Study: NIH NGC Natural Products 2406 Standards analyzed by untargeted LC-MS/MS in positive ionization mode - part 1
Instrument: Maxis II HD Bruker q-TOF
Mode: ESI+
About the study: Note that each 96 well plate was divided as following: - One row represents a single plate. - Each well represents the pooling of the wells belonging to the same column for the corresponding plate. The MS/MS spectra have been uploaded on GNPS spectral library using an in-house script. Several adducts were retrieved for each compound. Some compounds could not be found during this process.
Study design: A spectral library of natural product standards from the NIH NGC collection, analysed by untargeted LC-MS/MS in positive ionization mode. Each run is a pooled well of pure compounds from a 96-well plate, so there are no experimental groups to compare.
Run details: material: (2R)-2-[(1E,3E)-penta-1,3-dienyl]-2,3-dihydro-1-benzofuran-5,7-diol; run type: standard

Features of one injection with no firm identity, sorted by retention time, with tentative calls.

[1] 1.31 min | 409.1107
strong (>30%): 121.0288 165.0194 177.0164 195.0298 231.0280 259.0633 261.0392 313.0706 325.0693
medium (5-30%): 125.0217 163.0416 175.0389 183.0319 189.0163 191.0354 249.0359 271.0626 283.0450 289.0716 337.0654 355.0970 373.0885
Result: [M+H]+ of C19H20O10, probably O=C(c1ccc(O)cc1)c1c(O)cc(O)c(C2OC(CO)C(O)C(O)C2O)c1O. Class: Organooxygen compounds.
Ranked candidates for C19H20O10 [M+H]+: O=C(c1ccc(O)cc1)c1c(O)cc(O)c(C2OC(CO)C(O)C(O)C2O)c1O: 89%; none of these: 11%
Peak formulas, by exact mass: 121.0288 = C7H5O2+ (*C(=O)c1ccc(O)cc1); 125.0217 = C6H5O3+; 165.0194 = C8H5O4+; 175.0389 = C10H7O3+; 177.0164 = C9H5O4+; 191.0354 = C10H7O4+; 195.0298 = C9H7O5+; 231.0280 = C12H7O5+; 259.0633 = C7H15O10+; 261.0392 = C13H9O6+; 271.0626 = C15H11O5+; 283.0450 = C12H11O8+; 289.0716 = C15H13O6+; 313.0706 = C17H13O6+ (C2H8O4 lost); 325.0693 = C18H13O6+ (CH8O4 lost); 373.0885 = C19H17O8+ (2 H2O lost)

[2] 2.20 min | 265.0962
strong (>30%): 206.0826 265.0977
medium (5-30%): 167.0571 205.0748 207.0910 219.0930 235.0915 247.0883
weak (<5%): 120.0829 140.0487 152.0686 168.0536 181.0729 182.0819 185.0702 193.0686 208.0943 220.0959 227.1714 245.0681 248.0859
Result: [M+H]+ of C16H12N2O2, probably Perlolyrine, OCc1ccc(-c2nccc3c2[nH]c2ccccc23)o1.
Ranked candidates for C16H12N2O2 [M+H]+: Perlolyrine, OCc1ccc(-c2nccc3c2[nH]c2ccccc23)o1: 72%; none of these: 28%
Peak formulas, by exact mass: 140.0487 = C10H6N+; 185.0702 = C11H9N2O+ (C5H4O lost); 205.0748 = C14H9N2+ (C2H4O2 lost); 207.0910 = C14H11N2+ (C2H2O2 lost); 219.0930 = C15H11N2+ (CH2O2 lost); 247.0883 = C16H11N2O+ (H2O lost); 265.0977 = C16H13N2O2+ (precursor)

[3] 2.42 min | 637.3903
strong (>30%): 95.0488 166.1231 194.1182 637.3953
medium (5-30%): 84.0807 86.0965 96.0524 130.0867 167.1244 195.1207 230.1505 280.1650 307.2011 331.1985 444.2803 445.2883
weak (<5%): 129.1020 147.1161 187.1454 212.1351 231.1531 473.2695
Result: Best ion formula, uncertain: C31H53N6O8+.
Peak formulas, by exact mass: 84.0807 = C5H10N+; 86.0965 = C5H12N+; 95.0488 = C6H7O+; 129.1020 = C6H13N2O+; 130.0867 = C6H12NO2+; 147.1161 = C11H15+; 166.1231 = C10H16NO+; 187.1454 = C9H19N2O2+; 194.1182 = C11H16NO2+; 212.1351 = C5H18N5O4+; 230.1505 = C10H20N3O3+; 280.1650 = C14H22N3O3+; 444.2803 = C20H38N5O6+; 637.3953 = C31H53N6O8+ (precursor)

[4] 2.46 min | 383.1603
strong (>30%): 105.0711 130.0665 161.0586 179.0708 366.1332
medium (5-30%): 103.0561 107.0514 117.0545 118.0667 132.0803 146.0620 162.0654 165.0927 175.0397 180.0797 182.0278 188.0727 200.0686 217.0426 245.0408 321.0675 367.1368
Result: Likely formula C21H22N2O5 ([M+H]+, ion C21H23N2O5+).
Peak formulas, by exact mass: 103.0561 = C8H7+; 105.0711 = C8H9+; 117.0545 = C5H9O3+; 118.0667 = C8H8N+; 130.0665 = C9H8N+; 132.0803 = C9H10N+; 161.0586 = C10H9O2+; 165.0927 = C10H13O2+; 175.0397 = C10H7O3+; 179.0708 = C10H11O3+; 180.0797 = C13H10N+; 188.0727 = C11H10NO2+; 366.1332 = C21H20NO5+ (NH3 lost)

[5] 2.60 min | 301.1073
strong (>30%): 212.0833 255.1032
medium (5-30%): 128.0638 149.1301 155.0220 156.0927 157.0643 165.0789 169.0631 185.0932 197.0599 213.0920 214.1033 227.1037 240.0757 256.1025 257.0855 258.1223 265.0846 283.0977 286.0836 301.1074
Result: Likely formula C17H16O5 ([M+H]+, ion C17H17O5+).
Ranked candidates for C17H16O5 [M+H]+: Cc1oc2c(C)c3oc(=O)c(CC(=O)O)c(C)c3cc2c1C: 34%; Cc1oc2c(c(C)cc3oc(=O)c(CC(=O)O)c(C)c32)c1C: 17%; none of these: 49%
Peak formulas, by exact mass: 157.0643 = C11H9O+; 169.0631 = C12H9O+; 197.0599 = C13H9O2+; 213.0920 = C14H13O2+ (C3H4O3 lost); 255.1032 = C16H15O3+ (CH2O2 lost); 265.0846 = C17H13O3+ (2 H2O lost); 283.0977 = C17H15O4+ (H2O lost); 301.1074 = C17H17O5+ (precursor)

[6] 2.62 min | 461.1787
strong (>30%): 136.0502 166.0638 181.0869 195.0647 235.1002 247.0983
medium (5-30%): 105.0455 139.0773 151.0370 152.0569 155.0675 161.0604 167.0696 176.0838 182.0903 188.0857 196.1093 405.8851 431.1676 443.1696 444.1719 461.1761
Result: Best ion formula, uncertain: C24H29O9+.
Ranked candidates for C24H28O9 [M+H]+: COc1cc(C2OC(=O)C3C(c4cc(OC)c(OC)c(OC)c4)OCC23)cc(OC)c1OC: 44%; none of these: 56%
Peak formulas, by exact mass: 161.0604 = C10H9O2+; 181.0869 = C10H13O3+; 195.0647 = C10H11O4+; 247.0983 = C14H15O4+; 431.1676 = C23H27O8+ (CH2O lost); 443.1696 = C24H27O8+ (H2O lost); 461.1761 = C24H29O9+ (precursor)

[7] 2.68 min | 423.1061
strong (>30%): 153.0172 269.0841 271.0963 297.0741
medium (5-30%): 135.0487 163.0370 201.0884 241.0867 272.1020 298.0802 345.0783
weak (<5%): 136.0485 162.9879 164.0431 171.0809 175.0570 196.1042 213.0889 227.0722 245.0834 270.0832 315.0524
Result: Likely formula C23H18O8 ([M+H]+, ion C23H19O8+).
Peak formulas, by exact mass: 153.0172 = C7H5O4+; 162.9879 = C4H3O7+; 171.0809 = C12H11O+; 213.0889 = C14H13O2+; 227.0722 = C14H11O3+; 241.0867 = C15H13O3+; 245.0834 = C14H13O4+; 269.0841 = C16H13O4+; 271.0963 = C16H15O4+; 297.0741 = C17H13O5+; 315.0524 = C16H11O7+; 345.0783 = C21H13O5+ (C2H6O3 lost)

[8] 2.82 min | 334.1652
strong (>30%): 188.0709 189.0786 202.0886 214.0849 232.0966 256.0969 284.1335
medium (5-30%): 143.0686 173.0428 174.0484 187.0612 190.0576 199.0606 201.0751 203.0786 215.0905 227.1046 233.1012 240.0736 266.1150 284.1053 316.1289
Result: Best ion formula, uncertain: C18H24NO5+.
Peak formulas, by exact mass: 143.0686 = C7H11O3+; 173.0428 = C7H9O5+; 187.0612 = C8H11O5+; 188.0709 = C11H10NO2+; 199.0606 = C9H11O5+; 201.0751 = C9H13O5+; 202.0886 = C12H12NO2+; 214.0849 = C13H12NO2+; 227.1046 = C15H15O2+; 232.0966 = C13H14NO3+; 256.0969 = C15H14NO3+ (C3H10O2 lost)
